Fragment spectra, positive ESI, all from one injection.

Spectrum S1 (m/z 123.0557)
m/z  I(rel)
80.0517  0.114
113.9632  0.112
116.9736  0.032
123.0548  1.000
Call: The ion is C6H7N2O+. This scan alone may not settle the call. tR 5.3 min.

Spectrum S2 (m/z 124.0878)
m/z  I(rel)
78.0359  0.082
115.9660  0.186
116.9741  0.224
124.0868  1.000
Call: Tentative composition C6H10N3+. This scan alone may not settle the call. tR 6.5 min.

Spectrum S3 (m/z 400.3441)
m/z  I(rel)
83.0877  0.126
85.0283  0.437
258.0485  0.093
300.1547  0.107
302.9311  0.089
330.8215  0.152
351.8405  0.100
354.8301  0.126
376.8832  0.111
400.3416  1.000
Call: The ion is C23H46NO4+. This scan alone may not settle the call. tR 4.8 min.

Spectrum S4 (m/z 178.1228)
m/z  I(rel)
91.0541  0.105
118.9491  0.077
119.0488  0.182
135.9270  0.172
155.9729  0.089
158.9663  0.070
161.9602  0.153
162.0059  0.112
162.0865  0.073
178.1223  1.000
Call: Tentative composition C11H16NO+. tR 5.6 min.

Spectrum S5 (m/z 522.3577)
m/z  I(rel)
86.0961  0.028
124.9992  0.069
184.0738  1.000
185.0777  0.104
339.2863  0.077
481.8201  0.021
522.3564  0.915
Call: The ion is C26H53NO7P+. Likely class: Glycerophospholipids. This scan alone may not settle the call. Confidence 0.97. tR 4.5 min.
Peak formulas, by exact mass: 522.3564 C26H53NO7P+ (precursor); 184.0738 C5H15NO4P+; 124.9992 C2H6O4P+

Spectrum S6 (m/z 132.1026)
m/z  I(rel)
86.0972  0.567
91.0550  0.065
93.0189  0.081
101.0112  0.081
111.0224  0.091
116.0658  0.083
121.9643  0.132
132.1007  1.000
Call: Tentatively Leucine, CC(C)CC(N)C(=O)O or a related isomer (C6H13NO2, [M+H]+). Likely class: Carboxylic acids and derivatives. This scan alone may not settle the call. Confidence 0.59. tR 6.1 min.
Structure candidates for C6H13NO2 [M+H]+, most likely first: Leucine, CC(C)CC(N)C(=O)O 0.59; Isoleucine, CCC(C)C(N)C(=O)O 0.05; not listed 0.36
Peak formulas, by exact mass: 132.1007 C6H14NO2+ (precursor); 86.0972 C5H12N+ (CH2O2 lost)

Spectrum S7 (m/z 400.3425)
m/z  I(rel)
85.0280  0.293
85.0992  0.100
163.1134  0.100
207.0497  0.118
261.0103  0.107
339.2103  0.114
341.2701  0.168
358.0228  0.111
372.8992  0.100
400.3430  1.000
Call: The ion is C23H46NO4+. tR 4.9 min.

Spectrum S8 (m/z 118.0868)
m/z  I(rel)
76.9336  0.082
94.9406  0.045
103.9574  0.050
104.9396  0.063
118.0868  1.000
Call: Tentative composition C5H12NO2+. tR 5.8 min.

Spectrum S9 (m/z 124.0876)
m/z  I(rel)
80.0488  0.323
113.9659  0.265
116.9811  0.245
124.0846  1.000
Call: Tentative composition C6H10N3+. tR 5.2 min.

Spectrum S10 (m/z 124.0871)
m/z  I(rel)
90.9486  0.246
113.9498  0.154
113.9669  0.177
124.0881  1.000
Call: Tentative composition C6H10N3+. tR 4.9 min.

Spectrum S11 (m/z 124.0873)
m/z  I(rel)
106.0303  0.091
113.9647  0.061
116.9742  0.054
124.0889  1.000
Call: Tentative composition C6H10N3+. tR 5.5 min.

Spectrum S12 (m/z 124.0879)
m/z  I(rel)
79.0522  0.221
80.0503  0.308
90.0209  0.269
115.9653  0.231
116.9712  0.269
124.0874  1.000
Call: Tentative composition C6H10N3+. tR 5.4 min.

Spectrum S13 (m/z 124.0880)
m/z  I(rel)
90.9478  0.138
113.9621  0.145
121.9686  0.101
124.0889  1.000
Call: Tentative composition C6H10N3+. This scan alone may not settle the call. tR 5.4 min.

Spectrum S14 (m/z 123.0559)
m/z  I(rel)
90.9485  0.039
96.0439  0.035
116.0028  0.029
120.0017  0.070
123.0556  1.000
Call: Tentative composition C6H7N2O+. tR 5.2 min.

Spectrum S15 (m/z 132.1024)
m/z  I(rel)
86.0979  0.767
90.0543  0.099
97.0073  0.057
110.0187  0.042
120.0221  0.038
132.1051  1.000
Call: Mass differences fit C3H6 to 90.0543, CH2O2 to 86.0979. No confident formula. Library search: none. tR 6.6 min.

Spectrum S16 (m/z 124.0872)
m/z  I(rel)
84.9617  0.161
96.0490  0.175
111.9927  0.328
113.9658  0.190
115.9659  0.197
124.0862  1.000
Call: Tentative composition C6H10N3+. tR 5.0 min.

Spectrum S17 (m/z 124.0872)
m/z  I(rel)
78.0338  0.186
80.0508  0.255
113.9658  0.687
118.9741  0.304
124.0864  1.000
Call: Tentative composition C6H10N3+. tR 5.4 min.

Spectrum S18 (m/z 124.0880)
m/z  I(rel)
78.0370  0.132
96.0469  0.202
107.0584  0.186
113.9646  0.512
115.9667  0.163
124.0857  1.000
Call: Tentative composition C6H10N3+. This scan alone may not settle the call. tR 5.2 min.

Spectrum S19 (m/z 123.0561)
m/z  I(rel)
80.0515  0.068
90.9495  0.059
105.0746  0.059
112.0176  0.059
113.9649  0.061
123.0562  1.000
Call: The ion is C6H7N2O+. This scan alone may not settle the call. tR 5.3 min.

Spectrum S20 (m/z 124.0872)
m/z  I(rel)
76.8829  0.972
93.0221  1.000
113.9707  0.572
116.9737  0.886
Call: Tentative composition C6H10N3+. tR 5.3 min.

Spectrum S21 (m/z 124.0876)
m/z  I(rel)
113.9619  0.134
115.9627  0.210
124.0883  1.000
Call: Tentative composition C6H10N3+. This scan alone may not settle the call. tR 4.9 min.

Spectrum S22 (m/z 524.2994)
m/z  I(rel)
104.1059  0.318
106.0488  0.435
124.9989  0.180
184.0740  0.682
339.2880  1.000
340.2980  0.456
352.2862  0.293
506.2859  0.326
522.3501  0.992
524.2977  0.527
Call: A weak lead: LPS 18:1, C24H46NO9P, [M+H]+. Confidence 0.69. tR 4.7 min.
Peak formulas, by exact mass: 524.2977 C24H47NO9P+ (precursor); 506.2859 C24H45NO8P+ (H2O lost); 352.2862 C21H38NO3+ (C3H9O6P lost); 339.2880 C21H39O3+ (C3H8NO6P lost); 184.0740 C5H15NO4P+; 124.9989 C2H6O4P+; 106.0488 C3H8NO3+; 104.1059 C5H14NO+

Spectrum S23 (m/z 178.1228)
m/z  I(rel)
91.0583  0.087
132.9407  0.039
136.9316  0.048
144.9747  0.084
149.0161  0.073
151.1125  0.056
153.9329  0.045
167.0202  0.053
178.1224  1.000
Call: Tentative composition C11H16NO+. tR 5.1 min.

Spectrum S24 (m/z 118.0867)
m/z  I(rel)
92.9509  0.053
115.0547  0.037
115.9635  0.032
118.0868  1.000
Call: Tentative composition C5H12NO2+. tR 5.2 min.

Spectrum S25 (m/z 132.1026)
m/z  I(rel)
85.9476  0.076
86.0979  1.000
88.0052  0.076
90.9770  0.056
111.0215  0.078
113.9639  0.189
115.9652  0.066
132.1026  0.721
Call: The ion is C6H14NO2+. This scan alone may not settle the call. tR 5.0 min.

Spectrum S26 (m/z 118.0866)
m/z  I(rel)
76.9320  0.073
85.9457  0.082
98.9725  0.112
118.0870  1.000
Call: Tentative composition C5H12NO2+. tR 5.3 min.

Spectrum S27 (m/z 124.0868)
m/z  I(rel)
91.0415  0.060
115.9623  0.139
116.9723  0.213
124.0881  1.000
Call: Tentative composition C6H10N3+. tR 5.1 min.

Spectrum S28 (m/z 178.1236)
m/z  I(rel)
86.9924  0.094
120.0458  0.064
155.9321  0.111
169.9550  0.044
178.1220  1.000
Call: Tentative composition C11H16NO+. tR 4.5 min.

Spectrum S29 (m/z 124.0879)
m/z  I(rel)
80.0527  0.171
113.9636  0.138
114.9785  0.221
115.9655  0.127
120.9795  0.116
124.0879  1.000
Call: Tentative composition C6H10N3+. This scan alone may not settle the call. tR 5.0 min.

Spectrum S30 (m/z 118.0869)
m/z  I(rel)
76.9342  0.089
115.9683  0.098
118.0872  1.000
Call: Tentative composition C5H12NO2+. tR 4.7 min.

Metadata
Organism or sample type: Mus musculus
Mass spectrometer: Bruker impact HD (Q-TOF)
Study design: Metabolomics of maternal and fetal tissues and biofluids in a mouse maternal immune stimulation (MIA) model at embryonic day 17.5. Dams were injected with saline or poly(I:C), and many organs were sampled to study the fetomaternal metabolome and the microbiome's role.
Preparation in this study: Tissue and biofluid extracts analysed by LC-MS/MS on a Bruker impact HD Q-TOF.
Time: embryonic day 17.5
Study: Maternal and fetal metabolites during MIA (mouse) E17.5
